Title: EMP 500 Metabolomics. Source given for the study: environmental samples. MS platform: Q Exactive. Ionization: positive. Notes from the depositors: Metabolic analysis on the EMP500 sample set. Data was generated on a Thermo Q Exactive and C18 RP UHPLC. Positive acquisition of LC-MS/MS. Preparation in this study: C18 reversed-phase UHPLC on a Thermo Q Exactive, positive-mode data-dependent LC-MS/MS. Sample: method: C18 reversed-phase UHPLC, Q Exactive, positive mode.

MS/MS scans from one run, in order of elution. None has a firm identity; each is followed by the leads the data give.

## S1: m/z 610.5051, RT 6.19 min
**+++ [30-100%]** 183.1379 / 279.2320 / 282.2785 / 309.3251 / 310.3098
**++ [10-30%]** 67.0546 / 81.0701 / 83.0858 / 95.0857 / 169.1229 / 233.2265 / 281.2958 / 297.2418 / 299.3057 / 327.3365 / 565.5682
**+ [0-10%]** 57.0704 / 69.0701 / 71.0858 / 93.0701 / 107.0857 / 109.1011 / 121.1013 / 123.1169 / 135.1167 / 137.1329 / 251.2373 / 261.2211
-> Low-mass fragments fit 169.1229 C10H17O2+, 123.1169 C9H15+, 109.1011 C8H13+, 107.0857 C8H11+, 95.0857 C7H11+, 93.0701 C7H9+, 83.0858 C6H11+, 81.0701 C6H9+, 71.0858 C5H11+, 67.0546 C5H7+, 57.0704 C4H9+. No formula scored well. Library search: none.

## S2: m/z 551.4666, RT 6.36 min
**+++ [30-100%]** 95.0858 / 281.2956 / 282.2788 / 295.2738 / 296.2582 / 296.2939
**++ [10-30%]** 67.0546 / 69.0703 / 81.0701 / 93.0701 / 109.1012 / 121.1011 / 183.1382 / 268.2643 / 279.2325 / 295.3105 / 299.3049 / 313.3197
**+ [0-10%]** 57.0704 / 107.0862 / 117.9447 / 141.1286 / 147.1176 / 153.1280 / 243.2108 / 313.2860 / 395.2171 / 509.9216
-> Low-mass fragments fit 153.1280 C10H17O+, 147.1176 C11H15+, 109.1012 C8H13+, 107.0862 C8H11+, 95.0858 C7H11+, 93.0701 C7H9+, 81.0701 C6H9+, 69.0703 C5H9+, 67.0546 C5H7+, 57.0704 C4H9+. No formula scored well. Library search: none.

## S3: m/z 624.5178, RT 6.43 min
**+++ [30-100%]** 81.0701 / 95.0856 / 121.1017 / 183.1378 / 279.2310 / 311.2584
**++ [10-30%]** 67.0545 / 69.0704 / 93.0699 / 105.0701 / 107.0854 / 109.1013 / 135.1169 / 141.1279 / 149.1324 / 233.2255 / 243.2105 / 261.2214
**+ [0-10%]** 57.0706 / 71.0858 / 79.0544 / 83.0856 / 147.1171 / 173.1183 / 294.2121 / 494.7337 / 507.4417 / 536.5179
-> Formula candidates: C37H70NO6+ (score 0.80, explains 97%). The first would be C37H66O6 as [M+NH4]+. If C37H70NO6+: assigned ions: 507.4417 C32H59O4+, 311.2584 C19H35O3+, 279.2310 C18H31O2+, 261.2214 C18H29O+, 243.2105 C18H27+, 233.2255 C17H29+, 183.1378 C11H19O2+, 173.1183 C9H17O3+, 149.1324 C11H17+, 147.1171 C11H15+, 141.1279 C9H17O+, 135.1169 C10H15+, 109.1013 C8H13+, 107.0854 C8H11+, 105.0701 C8H9+, 95.0856 C7H11+, 93.0699 C7H9+, 83.0856 C6H11+, 81.0701 C6H9+, 79.0544 C6H7+, 71.0858 C5H11+, 69.0704 C5H9+, 67.0545 C5H7+, 57.0706 C4H9+. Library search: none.

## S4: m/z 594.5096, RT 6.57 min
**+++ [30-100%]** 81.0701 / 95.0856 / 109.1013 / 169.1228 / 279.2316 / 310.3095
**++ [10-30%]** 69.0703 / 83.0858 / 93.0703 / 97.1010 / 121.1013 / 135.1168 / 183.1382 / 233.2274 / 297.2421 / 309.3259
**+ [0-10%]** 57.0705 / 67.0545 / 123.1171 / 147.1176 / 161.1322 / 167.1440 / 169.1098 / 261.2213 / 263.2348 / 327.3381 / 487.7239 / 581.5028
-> Best ion formula, uncertain: C36H68NO5+. The call may need more than this one scan.
Fragment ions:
  57.0705 C4H9+
  67.0545 C5H7+
  69.0703 C5H9+
  81.0701 C6H9+
  83.0858 C6H11+
  93.0703 C7H9+
  95.0856 C7H11+
  97.1010 C7H13+
  109.1013 C8H13+
  123.1171 C9H15+
  135.1168 C10H15+
  147.1176 C11H15+
  161.1322 C12H17+
  167.1440 C11H19O+
  169.1228 C10H17O2+
  183.1382 C11H19O2+
  233.2274 C17H29+
  261.2213 C18H29O+
  279.2316 C18H31O2+
  297.2421 C18H33O3+
  310.3095 C20H40NO+

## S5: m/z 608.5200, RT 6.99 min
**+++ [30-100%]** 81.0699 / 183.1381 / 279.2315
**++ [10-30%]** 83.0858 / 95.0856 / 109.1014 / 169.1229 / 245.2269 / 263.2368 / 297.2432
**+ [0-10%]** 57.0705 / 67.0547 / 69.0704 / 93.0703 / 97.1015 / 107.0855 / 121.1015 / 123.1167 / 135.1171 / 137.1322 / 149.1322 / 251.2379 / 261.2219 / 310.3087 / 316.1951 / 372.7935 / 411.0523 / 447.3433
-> Low-mass fragments fit 169.1229 C10H17O2+, 149.1322 C11H17+, 137.1322 C10H17+, 135.1171 C10H15+, 123.1167 C9H15+, 109.1014 C8H13+, 107.0855 C8H11+, 97.1015 C7H13+, 95.0856 C7H11+, 93.0703 C7H9+, 83.0858 C6H11+, 81.0699 C6H9+, 69.0704 C5H9+, 67.0547 C5H7+, 57.0705 C4H9+. No formula scored well. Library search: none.

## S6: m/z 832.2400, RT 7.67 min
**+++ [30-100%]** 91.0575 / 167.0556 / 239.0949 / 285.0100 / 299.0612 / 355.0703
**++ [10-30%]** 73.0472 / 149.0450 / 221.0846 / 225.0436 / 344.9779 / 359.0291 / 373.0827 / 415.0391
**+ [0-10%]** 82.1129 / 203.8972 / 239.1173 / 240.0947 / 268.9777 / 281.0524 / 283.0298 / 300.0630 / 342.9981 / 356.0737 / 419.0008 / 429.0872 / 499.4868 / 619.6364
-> Reads as siloxane background ion.

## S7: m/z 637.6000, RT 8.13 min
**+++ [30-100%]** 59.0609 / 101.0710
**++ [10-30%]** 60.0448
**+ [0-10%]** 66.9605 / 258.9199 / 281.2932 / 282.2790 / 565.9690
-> Low-mass fragments fit 101.0710 C4H9N2O+, 60.0448 C2H6NO+, 59.0609 C2H7N2+. Formula candidates: C43H77N2O+ (score 0.28, explains 77%). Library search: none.

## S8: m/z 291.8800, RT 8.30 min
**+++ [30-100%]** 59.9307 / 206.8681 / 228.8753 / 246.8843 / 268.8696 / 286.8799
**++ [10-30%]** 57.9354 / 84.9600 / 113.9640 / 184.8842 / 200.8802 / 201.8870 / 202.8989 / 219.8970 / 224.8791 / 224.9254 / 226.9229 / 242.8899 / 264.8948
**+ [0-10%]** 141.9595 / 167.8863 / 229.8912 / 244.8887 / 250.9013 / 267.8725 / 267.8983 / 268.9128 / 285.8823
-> Reads as inorganic or metal-containing ion.
